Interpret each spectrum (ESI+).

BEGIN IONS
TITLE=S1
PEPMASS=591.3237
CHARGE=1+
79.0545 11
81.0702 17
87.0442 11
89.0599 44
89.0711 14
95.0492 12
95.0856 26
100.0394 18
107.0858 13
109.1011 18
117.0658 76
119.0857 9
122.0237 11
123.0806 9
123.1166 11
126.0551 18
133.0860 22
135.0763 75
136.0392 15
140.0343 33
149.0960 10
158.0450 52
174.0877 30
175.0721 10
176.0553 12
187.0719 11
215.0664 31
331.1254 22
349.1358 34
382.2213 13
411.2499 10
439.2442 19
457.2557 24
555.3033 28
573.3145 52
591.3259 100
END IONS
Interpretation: Mass differences fit H2O to 573.3145, 2 H2O to 555.3033. Tentative formulas, best first: C26H47N4O11+ (score 0.87, explains 100%). The first would be C26H46N4O11 as [M+H]+. Assuming C26H47N4O11+: assigned ions: 573.3145 C26H45N4O10+, 555.3033 C26H43N4O9+, 457.2557 C22H37N2O8+, 439.2442 C22H35N2O7+, 411.2499 C21H35N2O6+, 349.1358 C12H21N4O8+, 331.1254 C12H19N4O7+, 215.0664 C8H11N2O5+, 187.0719 C7H11N2O4+, 176.0553 C6H10NO5+, 175.0721 C6H11N2O4+, 174.0877 C6H12N3O3+, 158.0450 C6H8NO4+, 149.0960 C10H13O+, 140.0343 C6H6NO3+, 136.0392 C7H6NO2+, 135.0763 C4H11N2O3+, 133.0860 C6H13O3+, 126.0551 C6H8NO2+, 123.1166 C9H15+, 123.0806 C8H11O+, 122.0237 C6H4NO2+, 119.0857 C9H11+, 117.0658 C4H9N2O2+, 109.1011 C8H13+, 107.0858 C8H11+, 100.0394 C4H6NO2+, 95.0856 C7H11+, 95.0492 C6H7O+, 89.0711 C3H9N2O+, 89.0599 C4H9O2+, 87.0442 C4H7O2+, 81.0702 C6H9+, 79.0545 C6H7+. Retention 7.6 min.

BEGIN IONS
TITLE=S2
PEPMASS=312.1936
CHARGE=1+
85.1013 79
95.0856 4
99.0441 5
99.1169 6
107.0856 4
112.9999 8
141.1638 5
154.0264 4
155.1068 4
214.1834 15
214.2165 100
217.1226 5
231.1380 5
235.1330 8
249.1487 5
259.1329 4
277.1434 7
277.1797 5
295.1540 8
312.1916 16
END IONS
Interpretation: Mass differences fit H3PO4 to 214.2165. Fragments with one fitting formula: 99.1169 C7H15+, 85.1013 C6H13+. Retention 7.7 min.

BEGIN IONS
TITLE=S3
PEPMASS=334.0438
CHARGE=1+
91.0543 20 C7H7+
120.0570 17 C8H8O+•
126.0220 15
198.9753 100 C8H8BrO+
216.0020 29 C8H11BrNO+
316.2462 9
334.0439 15 C16H17BrNO2+ precursor
END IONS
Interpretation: Tentative composition C16H17BrNO2+. (p = 0.58). Retention 7.7 min.

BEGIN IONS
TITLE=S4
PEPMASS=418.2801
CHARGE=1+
81.0701 4 C6H9+
83.0492 4 C5H7O+
93.0699 4 C7H9+
101.0598 12 C5H9O2+
104.1071 100 C5H14NO+
107.0856 5 C8H11+
111.0441 28 C6H7O2+
119.0857 4 C9H11+
129.0547 29 C6H9O3+
132.1020 21 C6H14NO2+
147.0653 18 C6H11O4+
183.1018 15 C10H15O3+
201.1122 58 C10H17O4+
329.1595 7
401.2195 14
418.2803 80 C21H40NO7+ precursor
END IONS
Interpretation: Tentative composition C21H40NO7+. Another ion of the same compound would help confirm this. (p = 0.76). Retention 7.8 min.

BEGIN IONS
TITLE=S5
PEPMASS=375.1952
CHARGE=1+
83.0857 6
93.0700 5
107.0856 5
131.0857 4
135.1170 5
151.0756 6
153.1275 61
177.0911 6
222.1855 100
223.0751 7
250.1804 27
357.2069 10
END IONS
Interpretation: Fragments with one fitting formula: 153.1275 C10H17O+, 151.0756 C9H11O2+, 107.0856 C8H11+, 93.0700 C7H9+, 83.0857 C6H11+. Tentative formulas, best first: C17H31N2O5S+ (score 0.43, explains 95%). Retention 7.8 min.

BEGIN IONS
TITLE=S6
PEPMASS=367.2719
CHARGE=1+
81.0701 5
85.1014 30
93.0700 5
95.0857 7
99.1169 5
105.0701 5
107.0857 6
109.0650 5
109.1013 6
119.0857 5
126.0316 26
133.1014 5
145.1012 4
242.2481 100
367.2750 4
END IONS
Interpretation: Fragments with one fitting formula: 109.1013 C8H13+, 107.0857 C8H11+, 95.0857 C7H11+, 85.1014 C6H13+, 81.0701 C6H9+. Retention 7.9 min.

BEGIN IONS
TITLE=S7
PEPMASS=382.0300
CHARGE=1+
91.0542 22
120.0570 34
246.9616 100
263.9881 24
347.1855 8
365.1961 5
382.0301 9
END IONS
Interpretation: Fragments with one fitting formula: 91.0542 C7H7+. Often a marker: 91.0542 (benzyl or tropylium); isomers are possible. Tentative formulas, best first: C20H13ClNO3S+ (score 0.21, explains 71%). Retention 8.1 min.

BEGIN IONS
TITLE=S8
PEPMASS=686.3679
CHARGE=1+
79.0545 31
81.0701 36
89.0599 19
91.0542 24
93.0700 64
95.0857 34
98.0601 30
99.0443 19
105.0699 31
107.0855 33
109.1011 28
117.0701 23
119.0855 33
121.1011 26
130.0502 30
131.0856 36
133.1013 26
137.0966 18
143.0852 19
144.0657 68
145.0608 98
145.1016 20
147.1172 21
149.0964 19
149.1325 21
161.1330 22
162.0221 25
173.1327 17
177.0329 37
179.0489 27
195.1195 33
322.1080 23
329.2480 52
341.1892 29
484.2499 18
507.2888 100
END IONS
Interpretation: Fragments with one fitting formula: 173.1327 C13H17+, 161.1330 C12H17+, 149.1325 C11H17+, 149.0964 C10H13O+, 147.1172 C11H15+, 145.1016 C11H13+, 145.0608 C5H9N2O3+, 144.0657 C6H10NO3+, 143.0852 C11H11+, 137.0966 C9H13O+, 133.1013 C10H13+, 131.0856 C10H11+, 130.0502 C5H8NO3+, 121.1011 C9H13+, 119.0855 C9H11+, 117.0701 C9H9+, 109.1011 C8H13+, 107.0855 C8H11+, 105.0699 C8H9+, 99.0443 C5H7O2+, 98.0601 C5H8NO+, 95.0857 C7H11+, 93.0700 C7H9+, 91.0542 C7H7+, 89.0599 C4H9O2+, 81.0701 C6H9+, 79.0545 C6H7+. Often a marker: 91.0542 (benzyl or tropylium), 89.0599 (polyethylene glycol unit); isomers are possible. Retention 8.1 min.

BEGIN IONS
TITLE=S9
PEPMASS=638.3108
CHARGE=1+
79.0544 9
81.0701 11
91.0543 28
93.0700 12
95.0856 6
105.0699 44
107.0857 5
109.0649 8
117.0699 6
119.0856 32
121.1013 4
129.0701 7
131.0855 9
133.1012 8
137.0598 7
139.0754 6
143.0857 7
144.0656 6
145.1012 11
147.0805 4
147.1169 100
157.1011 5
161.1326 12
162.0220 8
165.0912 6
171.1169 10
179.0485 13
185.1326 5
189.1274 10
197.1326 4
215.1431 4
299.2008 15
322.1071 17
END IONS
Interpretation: Fragments with one fitting formula: 171.1169 C13H15+, 165.0912 C10H13O2+, 161.1326 C12H17+, 157.1011 C12H13+, 147.1169 C11H15+, 145.1012 C11H13+, 144.0656 C6H10NO3+, 143.0857 C11H11+, 139.0754 C8H11O2+, 137.0598 C8H9O2+, 133.1012 C10H13+, 131.0855 C10H11+, 129.0701 C10H9+, 119.0856 C9H11+, 117.0699 C9H9+, 109.0649 C7H9O+, 107.0857 C8H11+, 105.0699 C8H9+, 95.0856 C7H11+, 93.0700 C7H9+, 91.0543 C7H7+, 81.0701 C6H9+, 79.0544 C6H7+. Often a marker: 91.0543 (benzyl or tropylium); isomers are possible. Tentative formulas, best first: C39H44NO7+ (score 0.41, explains 92%); C31H48N3O9S+ (score 0.26, explains 100%). Retention 8.2 min.

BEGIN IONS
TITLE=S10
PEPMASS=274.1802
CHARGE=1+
95.0854 1 C7H11+
105.0699 1 C8H9+
117.0698 1 C9H9+
119.0856 1 C9H11+
129.0698 1 C10H9+
131.0856 2 C10H11+
133.1012 1 C10H13+
143.0856 3 C11H11+
145.1012 2 C11H13+
157.1013 2 C12H13+
159.1168 1 C12H15+
160.0756 1 C10H10NO+
166.0860 1 C9H12NO2+
171.1168 1 C13H15+
172.0752 1 C11H10NO+
185.1326 12 C14H17+ (loss of C3H7NO2)
186.0909 1 C12H12NO+ (loss of C5H12O)
187.1481 2 C14H19+ (loss of C3H5NO2)
190.0862 4 C11H12NO2+ (loss of C6H12)
193.1593 1 C13H21O+ (loss of C4H3NO)
200.1067 1 C13H14NO+ (loss of C4H10O)
213.1282 8 C15H17O+ (loss of C2H7NO)
214.1222 1 C14H16NO+ (loss of C3H8O)
221.1541 1 C14H21O2+ (loss of C3H3N)
228.1389 1 C15H18NO+ (loss of C2H6O)
228.1741 1 C16H22N+ (loss of CH2O2)
231.1251 2 C14H17NO2+•
232.1334 1 C14H18NO2+ (loss of C3H6)
239.1636 1
241.1463 1
246.1854 3 C16H24NO+ (loss of CO)
256.1697 16 C17H22NO+ (loss of H2O)
274.1801 100 C17H24NO2+ precursor
END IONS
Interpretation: Ion C17H24NO2+, likely [M+H]+ of C17H23NO2; structure open. (p = 0.72). Retention 8.4 min.
Structure candidates for C17H23NO2 [M+H]+, most likely first: C=C1CCCC2(C)C=C3C(=C(C)C(=O)N3CCO)CC12: 0.31; none of these: 0.69

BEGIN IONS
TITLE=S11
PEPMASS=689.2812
212.1074 10 C14H14NO+
239.1181 12 C15H15N2O+
241.1335 9 C15H17N2O+
254.1051 17 C15H14N2O2+•
267.1130 100 C16H15N2O2+
284.1160 7
285.1233 13 C16H17N2O3+
299.1395 6 C17H19N2O3+
339.0978 9 C18H15N2O5+
399.1191 9 C20H19N2O7+
420.1917 4 C24H26N3O4+
607.2163 4
657.2556 12 C35H37N4O9+ (loss of CH4O)
END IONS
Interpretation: Tentative composition C36H41N4O10+. (p = 0.69). Retention 8.7 min.

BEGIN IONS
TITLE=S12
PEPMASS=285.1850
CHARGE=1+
79.0545 16 C6H7+
81.0701 36 C6H9+
83.0858 15 C6H11+
91.0542 22 C7H7+
93.0699 27 C7H9+
95.0856 43 C7H11+
105.0700 37 C8H9+
107.0856 28 C8H11+
109.0649 16 C7H9O+
109.1012 31 C8H13+
119.0856 28 C9H11+
121.1013 26 C9H13+
123.0807 19 C8H11O+
125.0234 24
131.0855 23 C10H11+
133.1013 52 C10H13+
137.0961 21 C9H13O+
143.0858 24 C11H11+
145.1012 22 C11H13+
147.1170 28 C11H15+
157.1013 22 C12H13+
169.1012 20 C13H13+
171.1171 17 C13H15+
183.1170 24 C14H15+
197.1331 19 C15H17+ (loss of C4H8O2)
199.0964 64
203.1801 17 C15H23+ (loss of C4H2O2)
221.1902 15
225.1287 18
225.1640 28 C17H21+ (loss of C2H4O2)
243.1745 54 C17H23O+ (loss of C2H2O)
249.1856 38
267.1380 19
267.1977 45
268.2062 83
285.1853 100 C19H25O2+ precursor
END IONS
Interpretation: The ion is C19H25O2+. (p = 1.00). Retention 9.4 min.

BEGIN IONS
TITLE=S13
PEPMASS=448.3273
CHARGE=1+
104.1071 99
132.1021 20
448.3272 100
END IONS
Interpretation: Fragments with one fitting formula: 132.1021 C6H14NO2+, 104.1071 C5H14NO+. Often a marker: 104.1071 (choline); isomers are possible. Tentative formulas, best first: C23H46NO7+ (score 0.84, explains 100%). Retention 9.4 min.

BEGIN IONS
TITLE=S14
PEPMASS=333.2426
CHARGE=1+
79.0545 21 C6H7+
81.0701 34 C6H9+
91.0543 23 C7H7+
93.0700 28 C7H9+
95.0856 30 C7H11+
101.0598 14 C5H9O2+
105.0700 26 C8H9+
107.0856 26 C8H11+
109.0649 17 C7H9O+
109.1013 18 C8H13+
117.0700 16 C9H9+
119.0856 29 C9H11+
121.0649 13 C8H9O+
121.1012 22 C9H13+
123.0804 15 C8H11O+
129.0698 14 C10H9+
131.0856 24 C10H11+
133.1012 21 C10H13+
135.0805 17 C9H11O+
143.0857 17 C11H11+
145.1013 25 C11H13+
147.0805 13 C10H11O+
147.1169 15 C11H15+
149.0962 100 C10H13O+
157.1013 18 C12H13+
159.1170 15 C12H15+
161.0962 17 C11H13O+
171.1170 20 C13H15+
177.0911 29 C11H13O2+
191.1068 16 C12H15O2+
273.1851 29 C18H25O2+ (loss of C3H8O)
287.2010 14 C19H27O2+ (loss of C2H6O)
297.1851 17
301.2159 19 C20H29O2+ (loss of CH4O)
315.1957 50
333.2431 17 C21H33O3+ precursor
END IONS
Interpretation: A weak lead: FA 20:5;O methyl ester, C21H32O3, [M+H]+. (p = 0.50). Retention 9.8 min.

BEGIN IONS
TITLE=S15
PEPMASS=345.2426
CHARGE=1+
79.0545 23 C6H7+
81.0701 22 C6H9+
91.0543 25 C7H7+
93.0699 22 C7H9+
95.0856 19 C7H11+
99.0805 18 C6H11O+
105.0699 31 C8H9+
107.0492 12 C7H7O+
107.0856 16 C8H11+
117.0699 22 C9H9+
119.0855 19 C9H11+
121.1012 14 C9H13+
129.0699 16 C10H9+
131.0856 21 C10H11+
133.1012 20 C10H13+
137.0598 50 C8H9O2+
138.0631 37
143.0856 22 C11H11+
145.1012 18 C11H13+
147.0805 12 C10H11O+
147.1169 20 C11H15+
151.0757 13 C9H11O2+
151.1119 26 C10H15O+
159.1170 12 C12H15+
169.1013 14 C13H13+
177.1274 12 C12H17O+
183.1168 14 C14H15+
185.1326 12 C14H17+
225.1638 18 C17H21+
232.1779 15
243.1745 24 C17H23O+
250.1886 14
267.1745 17 C19H23O+ (loss of C3H10O2)
278.1834 100
285.1850 21 C19H25O2+ (loss of C3H8O)
296.1940 48
END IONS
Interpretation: Tentative composition C22H33O3+. (p = 0.87). Retention 10.1 min.
Structure candidates for C22H32O3 [M+H]+, most likely first: Metenolone acetate, CC(=O)OC1CCC2C3CCC4CC(=O)C=C(C)C4(C)C3CCC12C: 0.24; Stenbolone acetate, CC(=O)OC1CCC2C3CCC4CC(=O)C(C)=CC4(C)C3CCC12C: 0.03; none of these: 0.73

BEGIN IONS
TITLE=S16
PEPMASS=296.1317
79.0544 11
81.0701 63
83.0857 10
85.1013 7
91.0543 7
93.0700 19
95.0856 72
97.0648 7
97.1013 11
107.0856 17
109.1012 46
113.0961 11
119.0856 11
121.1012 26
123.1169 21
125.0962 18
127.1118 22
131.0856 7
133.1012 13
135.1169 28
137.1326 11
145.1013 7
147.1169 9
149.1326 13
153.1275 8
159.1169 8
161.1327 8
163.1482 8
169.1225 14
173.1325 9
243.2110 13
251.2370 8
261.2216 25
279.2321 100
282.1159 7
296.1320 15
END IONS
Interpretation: Fragments with one fitting formula: 173.1325 C13H17+, 169.1225 C10H17O2+, 163.1482 C12H19+, 161.1327 C12H17+, 159.1169 C12H15+, 153.1275 C10H17O+, 149.1326 C11H17+, 147.1169 C11H15+, 145.1013 C11H13+, 137.1326 C10H17+, 135.1169 C10H15+, 133.1012 C10H13+, 131.0856 C10H11+, 127.1118 C8H15O+, 125.0962 C8H13O+, 123.1169 C9H15+, 121.1012 C9H13+, 119.0856 C9H11+, 113.0961 C7H13O+, 109.1012 C8H13+, 107.0856 C8H11+, 97.1013 C7H13+, 97.0648 C6H9O+, 95.0856 C7H11+, 93.0700 C7H9+, 91.0543 C7H7+, 85.1013 C6H13+, 83.0857 C6H11+, 81.0701 C6H9+, 79.0544 C6H7+. Retention 10.3 min.

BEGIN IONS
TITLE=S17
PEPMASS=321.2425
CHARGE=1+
81.0700 4 C6H9+
107.0856 6 C8H11+
109.1012 8 C8H13+
121.1012 5 C9H13+
133.1012 7 C10H13+
135.1169 11 C10H15+
147.1169 8 C11H15+
149.0962 5 C10H13O+
151.1118 5 C10H15O+
163.1118 13 C11H15O+
275.2371 27 C19H31O+ (loss of CH2O2)
303.2320 100 C20H31O2+ (loss of H2O)
END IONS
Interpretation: [M+H]+ of C20H32O3; a weak lead is 12,15-Epoxy-13,14-dimethyloctadeca-12,14,16-trienoic acid, CC=Cc1oc(CCCCCCCCCCC(=O)O)c(C)c1C or something close to it. (p = 0.58). Retention 10.5 min.
Structure candidates for C20H32O3 [M+H]+, most likely first: 12,15-Epoxy-13,14-dimethyloctadeca-12,14,16-trienoic acid, CC=Cc1oc(CCCCCCCCCCC(=O)O)c(C)c1C: 0.58; 6-Oxocativic acid, CC1=CC(=O)C2C(C)(C)CCCC2(C)C1CCC(C)CC(=O)O: 0.06; none of these: 0.36

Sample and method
Source given for the study: environmental samples
Acquired on: Q Exactive
Study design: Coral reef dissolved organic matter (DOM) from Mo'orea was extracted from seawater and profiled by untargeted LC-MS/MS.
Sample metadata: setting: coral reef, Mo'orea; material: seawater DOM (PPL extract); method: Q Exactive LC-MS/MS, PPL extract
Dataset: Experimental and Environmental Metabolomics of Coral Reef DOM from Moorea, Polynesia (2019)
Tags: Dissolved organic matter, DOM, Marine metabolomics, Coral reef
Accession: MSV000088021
